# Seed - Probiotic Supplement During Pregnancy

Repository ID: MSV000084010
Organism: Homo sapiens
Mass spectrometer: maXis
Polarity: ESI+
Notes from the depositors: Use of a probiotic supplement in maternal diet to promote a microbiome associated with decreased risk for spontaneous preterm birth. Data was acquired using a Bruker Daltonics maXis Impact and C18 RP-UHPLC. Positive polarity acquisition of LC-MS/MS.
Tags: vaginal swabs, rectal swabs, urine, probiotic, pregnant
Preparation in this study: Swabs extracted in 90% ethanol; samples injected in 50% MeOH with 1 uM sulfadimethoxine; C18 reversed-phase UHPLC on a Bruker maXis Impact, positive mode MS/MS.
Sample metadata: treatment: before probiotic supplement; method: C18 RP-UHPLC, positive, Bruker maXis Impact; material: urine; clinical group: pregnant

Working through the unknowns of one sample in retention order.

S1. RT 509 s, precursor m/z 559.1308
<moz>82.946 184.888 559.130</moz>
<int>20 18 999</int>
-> Reads as siloxane background ion. A better scan would help confirm this.

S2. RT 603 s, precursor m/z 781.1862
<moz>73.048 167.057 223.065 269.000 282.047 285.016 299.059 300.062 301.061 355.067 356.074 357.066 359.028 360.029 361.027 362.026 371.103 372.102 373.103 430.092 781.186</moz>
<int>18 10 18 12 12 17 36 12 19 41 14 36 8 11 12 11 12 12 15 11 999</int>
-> Reads as siloxane background ion. A better scan would help confirm this.

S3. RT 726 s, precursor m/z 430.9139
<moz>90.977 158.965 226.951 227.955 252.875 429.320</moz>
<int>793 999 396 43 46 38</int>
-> Reads as inorganic or metal-containing ion.

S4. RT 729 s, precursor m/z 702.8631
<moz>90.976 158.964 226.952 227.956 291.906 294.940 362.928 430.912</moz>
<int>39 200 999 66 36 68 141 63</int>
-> Likely salt cluster ion: C7H14O21P2Na9+.

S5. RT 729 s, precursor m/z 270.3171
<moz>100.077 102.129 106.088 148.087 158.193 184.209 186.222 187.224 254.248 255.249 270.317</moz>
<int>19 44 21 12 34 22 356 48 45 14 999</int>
<assignment>"" "C6H16N+" "" "" "C10H24N+" "" "C12H28N+" "" "" "" "precursor"</assignment>
-> Composition C18H40N+; not identified further. Likely class: Organonitrogen compounds. A better scan would help confirm this.

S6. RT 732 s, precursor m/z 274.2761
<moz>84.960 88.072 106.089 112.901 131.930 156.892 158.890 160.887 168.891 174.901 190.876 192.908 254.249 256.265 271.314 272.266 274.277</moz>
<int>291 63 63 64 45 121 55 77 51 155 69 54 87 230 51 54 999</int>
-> Ion formula probably C16H36NO2+.

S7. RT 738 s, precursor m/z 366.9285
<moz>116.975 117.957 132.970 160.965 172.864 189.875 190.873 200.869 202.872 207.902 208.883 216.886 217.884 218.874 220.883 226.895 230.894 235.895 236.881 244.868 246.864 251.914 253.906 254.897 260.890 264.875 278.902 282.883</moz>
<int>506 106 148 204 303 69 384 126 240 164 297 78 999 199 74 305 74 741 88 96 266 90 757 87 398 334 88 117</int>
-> Reads as inorganic or metal-containing ion.
